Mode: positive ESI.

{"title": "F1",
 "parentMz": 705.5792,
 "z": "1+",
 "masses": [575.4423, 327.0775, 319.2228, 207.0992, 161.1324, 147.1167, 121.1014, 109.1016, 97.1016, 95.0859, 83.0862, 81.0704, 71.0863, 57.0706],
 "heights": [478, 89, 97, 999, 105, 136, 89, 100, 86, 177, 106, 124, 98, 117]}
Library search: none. Formula: undetermined. By mass alone: 121.1014 C9H13+, 109.1016 C8H13+, 97.1016 C7H13+, 95.0859 C7H11+, 83.0862 C6H11+, 81.0704 C6H9+, 71.0863 C5H11+. Retention time: 24.4 min.

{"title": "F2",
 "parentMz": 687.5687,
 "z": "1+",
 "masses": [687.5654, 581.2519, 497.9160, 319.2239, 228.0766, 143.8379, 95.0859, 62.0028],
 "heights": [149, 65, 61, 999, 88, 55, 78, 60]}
Ion formula probably C45H76NaO3+. This scan alone may not settle the call. Retention time: 25.1 min.

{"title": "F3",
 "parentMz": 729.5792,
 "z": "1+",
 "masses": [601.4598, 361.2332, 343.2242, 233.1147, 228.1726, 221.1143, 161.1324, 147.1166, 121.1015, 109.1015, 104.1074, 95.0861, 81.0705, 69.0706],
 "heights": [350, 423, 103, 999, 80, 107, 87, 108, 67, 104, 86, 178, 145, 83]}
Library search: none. Formula: undetermined. By mass alone: 121.1015 C9H13+, 109.1015 C8H13+, 104.1074 C5H14NO+, 95.0861 C7H11+, 81.0705 C6H9+, 69.0706 C5H9+. Retention time: 24.1 min.

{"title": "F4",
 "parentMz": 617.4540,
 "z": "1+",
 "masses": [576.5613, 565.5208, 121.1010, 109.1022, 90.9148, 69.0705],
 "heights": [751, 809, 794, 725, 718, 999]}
A weak lead: PA 31:0, C34H67O8P, [M+H-H2O]+. Retention time: 24.2 min.
Peak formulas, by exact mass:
69.0705 C5H9+
109.1022 C8H13+
121.1010 C9H13+

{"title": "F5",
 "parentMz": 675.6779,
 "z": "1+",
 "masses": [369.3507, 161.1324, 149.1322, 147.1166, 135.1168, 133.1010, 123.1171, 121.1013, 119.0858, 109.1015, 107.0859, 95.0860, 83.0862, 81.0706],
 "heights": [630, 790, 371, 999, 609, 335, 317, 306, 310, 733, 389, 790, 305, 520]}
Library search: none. Formula: undetermined. By mass alone: 123.1171 C9H15+, 121.1013 C9H13+, 119.0858 C9H11+, 109.1015 C8H13+, 107.0859 C8H11+, 95.0860 C7H11+, 83.0862 C6H11+, 81.0706 C6H9+. Retention time: 25.6 min.

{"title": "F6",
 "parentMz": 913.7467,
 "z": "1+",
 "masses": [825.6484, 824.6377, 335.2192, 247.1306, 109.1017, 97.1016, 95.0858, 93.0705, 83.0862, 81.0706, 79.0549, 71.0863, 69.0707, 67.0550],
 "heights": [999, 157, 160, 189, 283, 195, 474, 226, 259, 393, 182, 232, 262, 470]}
Ion formula probably C55H102NaO8+. Retention time: 24.2 min.
Peak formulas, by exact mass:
67.0550 C5H7+
69.0707 C5H9+
71.0863 C5H11+
79.0549 C6H7+
81.0706 C6H9+
83.0862 C6H11+
93.0705 C7H9+
95.0858 C7H11+
97.1016 C7H13+
109.1017 C8H13+
247.1306 C13H20NaO3+

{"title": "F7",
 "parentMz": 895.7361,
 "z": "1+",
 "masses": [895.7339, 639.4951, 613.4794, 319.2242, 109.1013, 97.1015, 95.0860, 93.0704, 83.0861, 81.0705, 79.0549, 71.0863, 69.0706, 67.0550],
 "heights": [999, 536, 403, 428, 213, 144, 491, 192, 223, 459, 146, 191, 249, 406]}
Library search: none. Formula: undetermined. By mass alone: 109.1013 C8H13+, 97.1015 C7H13+, 95.0860 C7H11+, 93.0704 C7H9+, 83.0861 C6H11+, 81.0705 C6H9+, 79.0549 C6H7+, 71.0863 C5H11+, 69.0706 C5H9+, 67.0550 C5H7+. Retention time: 24.4 min.

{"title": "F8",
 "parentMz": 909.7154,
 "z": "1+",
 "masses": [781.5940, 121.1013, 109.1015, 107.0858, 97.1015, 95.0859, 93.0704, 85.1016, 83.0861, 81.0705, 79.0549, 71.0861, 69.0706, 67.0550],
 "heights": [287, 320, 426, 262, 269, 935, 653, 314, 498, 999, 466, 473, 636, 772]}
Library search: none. Formula: undetermined. By mass alone: 121.1013 C9H13+, 109.1015 C8H13+, 107.0858 C8H11+, 97.1015 C7H13+, 95.0859 C7H11+, 93.0704 C7H9+, 85.1016 C6H13+, 83.0861 C6H11+, 81.0705 C6H9+, 79.0549 C6H7+, 71.0861 C5H11+, 69.0706 C5H9+. Retention time: 24.2 min.

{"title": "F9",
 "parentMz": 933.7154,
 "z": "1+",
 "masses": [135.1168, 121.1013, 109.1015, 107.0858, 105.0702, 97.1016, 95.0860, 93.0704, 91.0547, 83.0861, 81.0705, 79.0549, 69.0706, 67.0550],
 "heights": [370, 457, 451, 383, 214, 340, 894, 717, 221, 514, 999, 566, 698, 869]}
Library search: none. Formula: undetermined. By mass alone: 121.1013 C9H13+, 109.1015 C8H13+, 107.0858 C8H11+, 105.0702 C8H9+, 97.1016 C7H13+, 95.0860 C7H11+, 93.0704 C7H9+, 91.0547 C7H7+, 83.0861 C6H11+, 81.0705 C6H9+, 79.0549 C6H7+, 69.0706 C5H9+. Commonly read as 91.0547 (benzyl or tropylium), though other structures fit. Retention time: 24.2 min.

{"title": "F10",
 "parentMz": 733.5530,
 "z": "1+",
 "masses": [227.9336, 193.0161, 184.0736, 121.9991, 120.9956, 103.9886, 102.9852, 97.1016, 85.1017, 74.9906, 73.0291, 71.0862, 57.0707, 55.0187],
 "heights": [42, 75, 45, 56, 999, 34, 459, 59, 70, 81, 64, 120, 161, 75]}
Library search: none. Formula: undetermined. By mass alone: 97.1016 C7H13+, 85.1017 C6H13+, 73.0291 C3H5O2+, 71.0862 C5H11+. Retention time: 24.4 min.

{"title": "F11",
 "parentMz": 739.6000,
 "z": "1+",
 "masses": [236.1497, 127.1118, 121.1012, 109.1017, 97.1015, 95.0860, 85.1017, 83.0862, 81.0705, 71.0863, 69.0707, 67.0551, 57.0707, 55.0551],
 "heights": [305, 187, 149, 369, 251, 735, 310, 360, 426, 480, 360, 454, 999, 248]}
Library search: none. Formula: undetermined. By mass alone: 127.1118 C8H15O+, 109.1017 C8H13+, 97.1015 C7H13+, 95.0860 C7H11+, 85.1017 C6H13+, 83.0862 C6H11+, 81.0705 C6H9+. Retention time: 25.0 min.

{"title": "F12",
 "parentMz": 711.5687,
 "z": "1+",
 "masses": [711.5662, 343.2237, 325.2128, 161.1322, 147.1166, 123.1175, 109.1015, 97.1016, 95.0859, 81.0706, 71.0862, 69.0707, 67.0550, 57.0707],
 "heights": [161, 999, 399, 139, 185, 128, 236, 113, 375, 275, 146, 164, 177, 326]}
Ion formula probably C47H76NaO3+. Retention time: 24.0 min.
Peak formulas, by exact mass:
57.0707 C4H9+
67.0550 C5H7+
69.0707 C5H9+
71.0862 C5H11+
81.0706 C6H9+
95.0859 C7H11+
97.1016 C7H13+
109.1015 C8H13+
123.1175 C9H15+
147.1166 C11H15+
161.1322 C12H17+
711.5662 C47H76NaO3+ (precursor)

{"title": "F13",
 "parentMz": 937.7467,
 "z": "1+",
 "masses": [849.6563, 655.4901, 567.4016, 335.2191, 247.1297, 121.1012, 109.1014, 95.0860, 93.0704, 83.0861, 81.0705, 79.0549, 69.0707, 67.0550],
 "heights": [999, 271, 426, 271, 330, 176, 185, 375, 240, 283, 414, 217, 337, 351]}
Ion formula probably C57H102NaO8+. Retention time: 24.2 min.
Peak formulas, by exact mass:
67.0550 C5H7+
69.0707 C5H9+
79.0549 C6H7+
81.0705 C6H9+
83.0861 C6H11+
93.0704 C7H9+
95.0860 C7H11+
109.1014 C8H13+
121.1012 C9H13+

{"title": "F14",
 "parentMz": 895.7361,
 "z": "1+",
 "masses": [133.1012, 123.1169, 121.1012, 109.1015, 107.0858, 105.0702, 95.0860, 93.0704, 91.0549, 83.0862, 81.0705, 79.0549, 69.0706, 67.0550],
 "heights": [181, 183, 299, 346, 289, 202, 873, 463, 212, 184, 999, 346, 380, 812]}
Ion formula probably C55H100NaO7+. Retention time: 25.8 min.
Peak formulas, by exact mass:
67.0550 C5H7+
69.0706 C5H9+
79.0549 C6H7+
81.0705 C6H9+
83.0862 C6H11+
91.0549 C7H7+
93.0704 C7H9+
95.0860 C7H11+
105.0702 C8H9+
107.0858 C8H11+
109.1015 C8H13+
121.1012 C9H13+
123.1169 C9H15+
133.1012 C10H13+

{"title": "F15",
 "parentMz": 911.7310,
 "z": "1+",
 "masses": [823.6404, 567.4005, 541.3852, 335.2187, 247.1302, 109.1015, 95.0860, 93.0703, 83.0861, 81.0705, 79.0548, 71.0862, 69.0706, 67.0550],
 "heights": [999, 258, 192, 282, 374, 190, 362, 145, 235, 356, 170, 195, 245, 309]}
Ion formula probably C55H100NaO8+. This scan alone may not settle the call. Retention time: 24.2 min.
Peak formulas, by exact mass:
67.0550 C5H7+
69.0706 C5H9+
71.0862 C5H11+
79.0548 C6H7+
81.0705 C6H9+
83.0861 C6H11+
93.0703 C7H9+
95.0860 C7H11+
109.1015 C8H13+

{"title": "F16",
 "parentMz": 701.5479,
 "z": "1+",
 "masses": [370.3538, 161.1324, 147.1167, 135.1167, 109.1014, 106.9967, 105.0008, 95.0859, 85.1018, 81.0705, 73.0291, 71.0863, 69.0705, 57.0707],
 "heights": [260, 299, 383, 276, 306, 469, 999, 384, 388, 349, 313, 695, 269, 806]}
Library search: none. Formula: undetermined. By mass alone: 109.1014 C8H13+, 95.0859 C7H11+, 85.1018 C6H13+, 81.0705 C6H9+, 73.0291 C3H5O2+, 71.0863 C5H11+, 69.0705 C5H9+. Retention time: 24.4 min.

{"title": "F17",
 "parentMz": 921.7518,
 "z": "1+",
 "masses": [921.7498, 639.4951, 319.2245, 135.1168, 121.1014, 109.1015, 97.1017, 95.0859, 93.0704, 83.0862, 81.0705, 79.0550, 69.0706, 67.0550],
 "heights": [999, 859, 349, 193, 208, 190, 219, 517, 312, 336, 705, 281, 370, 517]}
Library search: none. Formula: undetermined. By mass alone: 121.1014 C9H13+, 109.1015 C8H13+, 97.1017 C7H13+, 95.0859 C7H11+, 93.0704 C7H9+, 83.0862 C6H11+, 81.0705 C6H9+, 79.0550 C6H7+, 69.0706 C5H9+, 67.0550 C5H7+. Retention time: 24.4 min.

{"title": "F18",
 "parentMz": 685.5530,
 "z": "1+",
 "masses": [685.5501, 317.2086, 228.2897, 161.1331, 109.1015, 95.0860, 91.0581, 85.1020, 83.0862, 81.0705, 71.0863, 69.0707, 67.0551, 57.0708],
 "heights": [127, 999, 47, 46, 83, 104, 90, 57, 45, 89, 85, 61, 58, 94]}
Ion formula probably C45H74NaO3+. Retention time: 24.0 min.

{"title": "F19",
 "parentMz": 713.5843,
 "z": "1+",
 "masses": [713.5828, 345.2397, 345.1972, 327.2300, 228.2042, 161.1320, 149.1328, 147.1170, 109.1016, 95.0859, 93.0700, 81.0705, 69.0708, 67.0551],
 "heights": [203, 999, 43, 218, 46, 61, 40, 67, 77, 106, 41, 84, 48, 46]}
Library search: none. Formula: undetermined. By mass alone: 147.1170 C11H15+, 109.1016 C8H13+, 95.0859 C7H11+, 81.0705 C6H9+. Retention time: 24.3 min.

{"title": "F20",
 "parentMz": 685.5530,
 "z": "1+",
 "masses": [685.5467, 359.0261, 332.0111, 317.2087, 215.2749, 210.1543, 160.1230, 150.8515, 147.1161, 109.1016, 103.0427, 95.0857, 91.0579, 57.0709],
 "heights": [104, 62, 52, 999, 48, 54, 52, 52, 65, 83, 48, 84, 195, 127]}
Ion formula probably C45H74NaO3+. This scan alone may not settle the call. Retention time: 24.6 min.

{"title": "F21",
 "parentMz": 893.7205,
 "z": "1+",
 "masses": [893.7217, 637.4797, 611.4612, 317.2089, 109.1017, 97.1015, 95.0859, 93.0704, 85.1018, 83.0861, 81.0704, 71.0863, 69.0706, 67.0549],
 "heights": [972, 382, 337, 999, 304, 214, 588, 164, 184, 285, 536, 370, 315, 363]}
The ion is C55H98NaO7+. Class: Glycerolipids. Retention time: 24.7 min.
Peak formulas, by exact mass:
67.0549 C5H7+
69.0706 C5H9+
71.0863 C5H11+
81.0704 C6H9+
83.0861 C6H11+
85.1018 C6H13+
93.0704 C7H9+
95.0859 C7H11+
97.1015 C7H13+
109.1017 C8H13+
893.7217 C55H98NaO7+ (precursor)

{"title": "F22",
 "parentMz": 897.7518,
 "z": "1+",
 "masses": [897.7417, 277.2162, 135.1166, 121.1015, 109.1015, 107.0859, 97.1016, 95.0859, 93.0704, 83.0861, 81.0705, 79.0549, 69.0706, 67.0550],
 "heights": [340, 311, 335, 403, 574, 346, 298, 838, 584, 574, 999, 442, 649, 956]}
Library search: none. Formula: undetermined. By mass alone: 121.1015 C9H13+, 109.1015 C8H13+, 107.0859 C8H11+, 97.1016 C7H13+, 95.0859 C7H11+, 93.0704 C7H9+, 83.0861 C6H11+, 81.0705 C6H9+, 79.0549 C6H7+. Retention time: 24.2 min.

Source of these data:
Species: Homo sapiens
Mass spectrometer: Q Exactive Plus
Extract: MTBE/methanol
Material: blood plasma
Study: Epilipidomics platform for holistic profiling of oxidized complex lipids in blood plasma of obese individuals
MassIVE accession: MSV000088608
